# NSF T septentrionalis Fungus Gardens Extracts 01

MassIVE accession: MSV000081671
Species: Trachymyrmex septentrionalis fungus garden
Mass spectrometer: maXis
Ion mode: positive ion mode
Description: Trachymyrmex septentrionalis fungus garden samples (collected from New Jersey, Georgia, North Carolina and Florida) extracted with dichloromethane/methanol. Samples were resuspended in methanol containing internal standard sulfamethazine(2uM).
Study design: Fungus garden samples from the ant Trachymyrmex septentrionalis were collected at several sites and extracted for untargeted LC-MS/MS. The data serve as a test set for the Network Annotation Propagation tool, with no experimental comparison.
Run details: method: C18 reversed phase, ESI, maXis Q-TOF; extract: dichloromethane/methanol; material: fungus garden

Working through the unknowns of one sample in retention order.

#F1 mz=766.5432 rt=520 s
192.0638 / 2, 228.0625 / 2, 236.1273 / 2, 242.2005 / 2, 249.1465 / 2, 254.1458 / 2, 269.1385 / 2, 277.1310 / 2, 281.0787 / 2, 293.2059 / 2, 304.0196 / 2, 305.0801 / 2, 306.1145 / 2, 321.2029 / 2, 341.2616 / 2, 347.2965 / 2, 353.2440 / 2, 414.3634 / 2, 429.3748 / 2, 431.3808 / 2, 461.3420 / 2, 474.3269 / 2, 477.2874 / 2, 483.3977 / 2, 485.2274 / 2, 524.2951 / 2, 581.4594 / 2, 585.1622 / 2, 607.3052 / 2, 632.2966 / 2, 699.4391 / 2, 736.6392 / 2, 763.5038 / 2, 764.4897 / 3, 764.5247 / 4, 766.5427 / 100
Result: Tentative composition C41H77NNaO10+. This ion alone may not settle the call.

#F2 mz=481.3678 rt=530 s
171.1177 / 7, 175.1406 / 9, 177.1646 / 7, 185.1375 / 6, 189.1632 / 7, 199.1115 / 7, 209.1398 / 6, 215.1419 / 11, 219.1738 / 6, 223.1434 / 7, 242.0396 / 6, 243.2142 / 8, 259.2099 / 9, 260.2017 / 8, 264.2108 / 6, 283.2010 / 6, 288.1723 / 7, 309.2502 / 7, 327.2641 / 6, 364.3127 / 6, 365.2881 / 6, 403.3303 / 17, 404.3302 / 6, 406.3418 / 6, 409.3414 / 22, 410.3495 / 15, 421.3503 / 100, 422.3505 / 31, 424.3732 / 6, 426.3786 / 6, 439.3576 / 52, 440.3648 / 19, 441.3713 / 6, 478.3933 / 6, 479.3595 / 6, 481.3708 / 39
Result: Tentative composition C32H49O3+. This ion alone may not settle the call.

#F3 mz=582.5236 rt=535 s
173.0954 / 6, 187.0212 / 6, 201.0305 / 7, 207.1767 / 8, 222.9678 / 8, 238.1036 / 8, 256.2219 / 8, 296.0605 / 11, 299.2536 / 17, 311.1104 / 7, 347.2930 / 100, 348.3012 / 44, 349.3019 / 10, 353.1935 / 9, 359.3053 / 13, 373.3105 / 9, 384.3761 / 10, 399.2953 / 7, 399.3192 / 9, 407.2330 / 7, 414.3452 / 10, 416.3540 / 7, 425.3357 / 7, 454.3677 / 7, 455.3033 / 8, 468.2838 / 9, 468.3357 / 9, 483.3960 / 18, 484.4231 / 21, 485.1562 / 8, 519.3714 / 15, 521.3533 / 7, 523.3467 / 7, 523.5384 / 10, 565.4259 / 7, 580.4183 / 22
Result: Tentative formulas, best first: C39H68NO2+ (score 0.18, explains 33%). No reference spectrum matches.

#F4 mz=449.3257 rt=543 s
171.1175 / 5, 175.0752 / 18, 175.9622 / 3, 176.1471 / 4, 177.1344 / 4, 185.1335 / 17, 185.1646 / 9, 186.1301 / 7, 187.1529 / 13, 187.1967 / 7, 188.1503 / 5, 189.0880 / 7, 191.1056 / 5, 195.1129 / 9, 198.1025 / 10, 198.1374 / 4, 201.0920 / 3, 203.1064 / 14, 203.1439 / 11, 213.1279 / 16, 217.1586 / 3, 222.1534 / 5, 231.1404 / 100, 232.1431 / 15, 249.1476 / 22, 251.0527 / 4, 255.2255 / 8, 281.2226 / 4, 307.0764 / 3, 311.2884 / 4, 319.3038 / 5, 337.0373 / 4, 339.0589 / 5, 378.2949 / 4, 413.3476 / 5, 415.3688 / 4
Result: Tentative composition C27H45O5+. Some main peaks are unassigned, so the spectrum may be mixed.

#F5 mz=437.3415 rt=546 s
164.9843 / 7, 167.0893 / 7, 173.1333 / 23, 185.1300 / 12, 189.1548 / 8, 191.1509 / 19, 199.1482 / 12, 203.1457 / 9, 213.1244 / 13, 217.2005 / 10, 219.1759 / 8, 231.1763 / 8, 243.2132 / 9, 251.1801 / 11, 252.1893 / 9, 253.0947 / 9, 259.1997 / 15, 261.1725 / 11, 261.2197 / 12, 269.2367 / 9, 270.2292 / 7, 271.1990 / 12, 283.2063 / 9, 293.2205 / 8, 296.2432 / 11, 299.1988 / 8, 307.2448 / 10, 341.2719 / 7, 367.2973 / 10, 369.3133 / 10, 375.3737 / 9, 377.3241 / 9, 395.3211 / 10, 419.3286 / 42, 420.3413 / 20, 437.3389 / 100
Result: Tentative composition C30H45O2+.

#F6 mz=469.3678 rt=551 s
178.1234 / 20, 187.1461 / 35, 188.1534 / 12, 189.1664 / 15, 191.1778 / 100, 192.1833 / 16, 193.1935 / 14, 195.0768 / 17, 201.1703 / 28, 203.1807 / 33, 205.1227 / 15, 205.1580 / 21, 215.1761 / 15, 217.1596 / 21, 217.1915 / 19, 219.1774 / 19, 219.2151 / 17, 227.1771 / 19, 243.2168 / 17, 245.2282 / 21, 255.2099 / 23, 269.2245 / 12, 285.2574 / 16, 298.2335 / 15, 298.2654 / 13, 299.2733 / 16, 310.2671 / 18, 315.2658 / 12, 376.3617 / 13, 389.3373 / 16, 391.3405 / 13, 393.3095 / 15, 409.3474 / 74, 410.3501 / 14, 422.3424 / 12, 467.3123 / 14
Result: Tentative composition C31H49O3+.

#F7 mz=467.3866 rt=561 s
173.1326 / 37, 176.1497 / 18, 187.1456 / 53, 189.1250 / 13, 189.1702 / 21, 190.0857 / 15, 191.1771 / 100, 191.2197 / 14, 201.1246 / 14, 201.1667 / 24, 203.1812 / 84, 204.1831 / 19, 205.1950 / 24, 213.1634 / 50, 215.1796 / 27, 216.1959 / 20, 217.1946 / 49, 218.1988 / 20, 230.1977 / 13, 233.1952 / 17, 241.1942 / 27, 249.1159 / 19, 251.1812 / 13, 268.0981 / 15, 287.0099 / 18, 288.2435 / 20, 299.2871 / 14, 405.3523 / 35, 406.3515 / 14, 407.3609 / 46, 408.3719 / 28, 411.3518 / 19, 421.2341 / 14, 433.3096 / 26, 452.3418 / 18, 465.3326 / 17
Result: The ion is C32H51O2+. A better scan would help confirm this. Some main peaks are unassigned, so the spectrum may be mixed.

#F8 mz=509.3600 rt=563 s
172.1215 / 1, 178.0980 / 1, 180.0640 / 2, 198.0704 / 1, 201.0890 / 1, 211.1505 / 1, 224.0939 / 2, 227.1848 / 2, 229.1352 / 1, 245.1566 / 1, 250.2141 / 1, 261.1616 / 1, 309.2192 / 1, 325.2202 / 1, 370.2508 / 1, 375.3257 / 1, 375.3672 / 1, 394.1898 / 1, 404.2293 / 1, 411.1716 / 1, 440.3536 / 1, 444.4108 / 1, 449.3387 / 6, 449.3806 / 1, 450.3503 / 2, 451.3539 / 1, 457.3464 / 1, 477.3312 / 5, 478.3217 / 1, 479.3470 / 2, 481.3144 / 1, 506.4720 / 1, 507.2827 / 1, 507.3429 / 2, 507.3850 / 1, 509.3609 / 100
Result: Tentative composition C31H50NaO4+.

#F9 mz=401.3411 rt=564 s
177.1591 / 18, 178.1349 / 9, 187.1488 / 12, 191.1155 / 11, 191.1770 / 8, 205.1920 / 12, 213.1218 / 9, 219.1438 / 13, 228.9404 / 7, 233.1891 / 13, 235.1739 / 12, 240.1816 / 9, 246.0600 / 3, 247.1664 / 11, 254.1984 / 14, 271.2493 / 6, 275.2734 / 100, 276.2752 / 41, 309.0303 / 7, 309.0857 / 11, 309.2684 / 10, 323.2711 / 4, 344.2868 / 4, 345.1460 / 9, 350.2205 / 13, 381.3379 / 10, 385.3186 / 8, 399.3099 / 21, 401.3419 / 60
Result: Tentative composition C27H45O2+.

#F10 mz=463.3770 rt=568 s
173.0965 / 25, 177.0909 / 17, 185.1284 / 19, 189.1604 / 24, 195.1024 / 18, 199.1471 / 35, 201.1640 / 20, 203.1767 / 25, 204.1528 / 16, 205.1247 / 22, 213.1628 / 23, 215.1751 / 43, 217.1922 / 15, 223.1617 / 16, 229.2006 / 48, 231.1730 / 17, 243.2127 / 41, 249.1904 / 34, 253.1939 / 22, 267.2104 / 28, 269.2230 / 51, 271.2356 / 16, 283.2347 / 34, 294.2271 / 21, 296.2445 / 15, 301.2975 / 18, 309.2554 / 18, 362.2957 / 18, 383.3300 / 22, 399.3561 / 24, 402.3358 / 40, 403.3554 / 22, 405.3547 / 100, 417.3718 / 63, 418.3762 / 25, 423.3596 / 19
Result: Tentative composition C29H51O4+. Some main peaks are unassigned, so the spectrum may be mixed.

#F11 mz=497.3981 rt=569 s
179.1816 / 6, 185.1314 / 100 C14H17+, 186.1367 / 10, 187.1501 / 14, 191.1770 / 10, 197.1314 / 8 C15H17+, 199.1528 / 12, 205.1963 / 9, 211.1355 / 7, 213.1667 / 6, 215.1790 / 13 C16H23+, 225.1635 / 14 C17H21+, 227.1803 / 62 C17H23+, 228.1801 / 13, 229.1989 / 8, 241.1964 / 68, 242.2053 / 9, 245.1839 / 7, 260.2091 / 8, 269.2281 / 8, 273.2180 / 11, 277.2122 / 6, 283.2426 / 23 C21H31+, 284.2689 / 6, 285.1843 / 8 C19H25O2+, 287.2000 / 12 C19H27O2+, 315.2686 / 45 C22H35O+ loss of C11H18O2, 387.2125 / 9, 401.1837 / 6, 405.3500 / 48 C30H45+ loss of C3H8O3, 406.3532 / 11, 437.3780 / 7 C31H49O+ loss of C2H4O2, 443.2718 / 10, 465.3666 / 14, 466.3762 / 8, 497.3972 / 17 C33H53O3+ precursor
Result: The ion is C33H53O3+. A better scan would help confirm this. Estimated probability 0.91.

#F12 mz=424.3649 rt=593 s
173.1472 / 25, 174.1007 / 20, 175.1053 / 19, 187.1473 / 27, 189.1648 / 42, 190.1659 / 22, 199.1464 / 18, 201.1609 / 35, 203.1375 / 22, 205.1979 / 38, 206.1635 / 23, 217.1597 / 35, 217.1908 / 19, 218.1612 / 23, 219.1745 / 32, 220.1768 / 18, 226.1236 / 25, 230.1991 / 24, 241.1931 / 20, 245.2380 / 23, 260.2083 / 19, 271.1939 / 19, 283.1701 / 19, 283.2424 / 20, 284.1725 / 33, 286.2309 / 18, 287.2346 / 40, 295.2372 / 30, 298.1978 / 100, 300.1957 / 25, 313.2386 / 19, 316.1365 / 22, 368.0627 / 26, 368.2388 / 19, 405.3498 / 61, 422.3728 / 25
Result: Tentative composition C30H47O+. What was isolated is the M+1 isotope of that ion.

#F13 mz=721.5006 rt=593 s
175.0818 / 3, 175.1543 / 2, 191.1406 / 2, 195.0019 / 15, 196.1052 / 2, 205.1966 / 2, 207.1041 / 2, 215.1333 / 2, 219.0953 / 2, 233.2303 / 3, 245.1378 / 2, 251.2393 / 2, 299.2561 / 6, 313.2689 / 3, 325.2712 / 6, 331.2148 / 3, 343.2996 / 2, 375.2682 / 2, 405.2650 / 2, 437.3372 / 2, 495.2577 / 2, 523.4622 / 2, 524.4688 / 3, 535.4821 / 4, 537.4910 / 4, 547.4775 / 6, 549.3681 / 3, 549.4870 / 100 C35H65O4+ loss of C3H9O6P, 550.4875 / 32, 551.4968 / 9, 573.4847 / 4, 690.4080 / 2, 717.4855 / 2, 719.4597 / 2, 719.5114 / 3, 719.5411 / 4
Result: Tentative composition C38H74O10P+.

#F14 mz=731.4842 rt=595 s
187.0754 / 6 C12H11O2+, 195.0031 / 100 C3H9NaO6P+, 196.0099 / 9, 209.1259 / 4, 215.0488 / 4, 222.2392 / 4, 228.1837 / 4, 233.2002 / 6, 236.1977 / 5, 273.1097 / 4, 294.2824 / 8, 301.1797 / 7 C19H25O3+, 391.3378 / 5, 393.2564 / 6, 395.3408 / 4, 421.2537 / 4, 435.1523 / 5, 441.4520 / 4, 477.3443 / 4 C27H51NaO3P+, 535.4621 / 5, 537.4877 / 37 C34H65O4+ loss of C3H8NaO6P, 538.4924 / 22, 539.4852 / 7, 552.4465 / 5, 559.4641 / 9, 589.3776 / 5, 589.5156 / 13 C36H70NaO4+ loss of CH3O6P, 618.3963 / 8, 620.3893 / 4, 674.4290 / 4, 697.5706 / 8, 701.8421 / 5, 713.4650 / 8, 728.5001 / 7, 729.5393 / 5, 731.4827 / 11 C37H73NaO10P+ precursor
Result: Tentative composition C37H73NaO10P+.

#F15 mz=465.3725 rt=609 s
173.1332 / 5 C13H17+, 183.1193 / 3, 185.1343 / 3, 187.1487 / 5 C14H19+, 189.1646 / 15, 190.1664 / 4, 191.1792 / 4 C14H23+, 199.1495 / 12, 201.1635 / 5 C15H21+, 203.1780 / 4, 213.1624 / 11, 214.1656 / 3, 215.1778 / 7, 217.1975 / 4, 225.1596 / 4, 227.1772 / 13, 229.1955 / 6 C17H25+, 239.1808 / 7, 241.1926 / 8, 242.2000 / 3, 243.2121 / 8, 253.1974 / 10, 255.2099 / 8 C19H27+, 259.2388 / 5, 267.2079 / 12, 269.2243 / 6, 281.2221 / 5, 295.2410 / 9 C22H31+ loss of C10H18O2, 297.2630 / 3, 336.2817 / 4, 337.2890 / 15 C25H37+ loss of C7H12O2, 338.2931 / 4, 405.3515 / 100 C30H45+ loss of C2H4O2, 406.3543 / 31, 407.3606 / 7, 465.3740 / 8 C32H49O2+ precursor
Result: Tentative composition C32H49O2+. A better scan would help confirm this. Estimated probability 0.78.

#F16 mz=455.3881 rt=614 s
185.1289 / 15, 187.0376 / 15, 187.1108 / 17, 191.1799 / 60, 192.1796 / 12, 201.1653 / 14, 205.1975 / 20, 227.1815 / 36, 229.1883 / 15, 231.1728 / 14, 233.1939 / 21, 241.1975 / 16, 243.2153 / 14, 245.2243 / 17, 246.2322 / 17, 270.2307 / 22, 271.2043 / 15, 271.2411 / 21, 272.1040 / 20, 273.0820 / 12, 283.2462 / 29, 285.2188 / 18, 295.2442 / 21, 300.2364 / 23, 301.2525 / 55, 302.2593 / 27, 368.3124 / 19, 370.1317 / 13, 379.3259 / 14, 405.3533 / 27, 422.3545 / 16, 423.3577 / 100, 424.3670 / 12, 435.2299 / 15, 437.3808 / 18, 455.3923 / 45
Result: Likely formula C31H50O2 ([M+H]+, ion C31H51O2+).
